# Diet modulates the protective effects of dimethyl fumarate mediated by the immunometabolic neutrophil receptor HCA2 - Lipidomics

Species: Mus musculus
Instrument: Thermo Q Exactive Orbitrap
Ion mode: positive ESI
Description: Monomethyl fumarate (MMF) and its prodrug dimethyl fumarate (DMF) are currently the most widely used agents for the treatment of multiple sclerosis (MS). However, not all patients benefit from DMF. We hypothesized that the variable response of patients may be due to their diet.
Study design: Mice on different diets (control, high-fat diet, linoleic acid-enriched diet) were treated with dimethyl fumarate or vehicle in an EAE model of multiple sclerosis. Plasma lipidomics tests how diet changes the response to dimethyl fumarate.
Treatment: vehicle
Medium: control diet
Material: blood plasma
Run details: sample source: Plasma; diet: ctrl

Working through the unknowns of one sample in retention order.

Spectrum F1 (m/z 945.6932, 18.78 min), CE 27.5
**30-70%** 79.054 [C6H7+] 91.055 [C7H7+] 93.070 [C7H9+] 119.086 [C9H11+] 91.951 105.070 [C8H9+] 121.102 [C9H13+]
**above 70% of base peak** 95.086 [C7H11+] 81.070 [C6H9+] 67.055 [C5H7+]
Result: Best ion formula, uncertain: C61H94NaO6+. The spectrum may be mixed.

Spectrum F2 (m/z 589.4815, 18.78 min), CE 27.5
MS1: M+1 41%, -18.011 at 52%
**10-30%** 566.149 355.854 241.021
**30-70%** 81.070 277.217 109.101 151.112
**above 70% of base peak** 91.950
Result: Fragments with one fitting formula: 109.101 C8H13+, 81.070 C6H9+. Formula: undetermined. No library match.

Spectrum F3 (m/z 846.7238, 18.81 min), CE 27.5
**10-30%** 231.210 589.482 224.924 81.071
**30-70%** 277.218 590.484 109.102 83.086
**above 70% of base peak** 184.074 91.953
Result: Fragments with one fitting formula: 109.102 C8H13+, 83.086 C6H11+, 81.071 C6H9+. Formula: undetermined. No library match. The spectrum may be mixed.

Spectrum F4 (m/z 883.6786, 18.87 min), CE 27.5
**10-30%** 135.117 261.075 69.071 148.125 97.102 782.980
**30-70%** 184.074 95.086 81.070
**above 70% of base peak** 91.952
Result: Fragments with one fitting formula: 135.117 C10H15+, 97.102 C7H13+, 95.086 C7H11+, 81.070 C6H9+, 69.071 C5H9+. Formula: undetermined. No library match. The spectrum may be mixed.

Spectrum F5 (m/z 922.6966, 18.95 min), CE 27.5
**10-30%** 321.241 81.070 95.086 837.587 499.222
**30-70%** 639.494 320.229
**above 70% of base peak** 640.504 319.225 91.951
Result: Fragments with one fitting formula: 95.086 C7H11+, 81.070 C6H9+. Formula: undetermined. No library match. The spectrum may be mixed.

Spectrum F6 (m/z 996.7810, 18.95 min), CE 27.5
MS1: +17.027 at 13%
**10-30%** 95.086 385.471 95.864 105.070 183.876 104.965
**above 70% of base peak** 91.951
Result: Fragments with one fitting formula: 105.070 C8H9+, 95.086 C7H11+. Formula: undetermined. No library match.

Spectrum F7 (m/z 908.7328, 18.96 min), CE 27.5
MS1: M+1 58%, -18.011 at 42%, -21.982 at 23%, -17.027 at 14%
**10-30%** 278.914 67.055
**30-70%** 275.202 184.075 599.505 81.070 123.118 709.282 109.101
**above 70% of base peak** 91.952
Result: Fragments with one fitting formula: 123.118 C9H15+, 109.101 C8H13+, 81.070 C6H9+, 67.055 C5H7+. Formula: undetermined. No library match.

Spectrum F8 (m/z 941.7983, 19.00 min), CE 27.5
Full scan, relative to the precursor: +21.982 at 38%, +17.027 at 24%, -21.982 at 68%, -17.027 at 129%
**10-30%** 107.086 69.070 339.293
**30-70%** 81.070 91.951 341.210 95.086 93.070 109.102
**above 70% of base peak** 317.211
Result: Fragments with one fitting formula: 109.102 C8H13+, 107.086 C8H11+, 95.086 C7H11+, 93.070 C7H9+, 81.070 C6H9+, 69.070 C5H9+. Formula: undetermined. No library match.
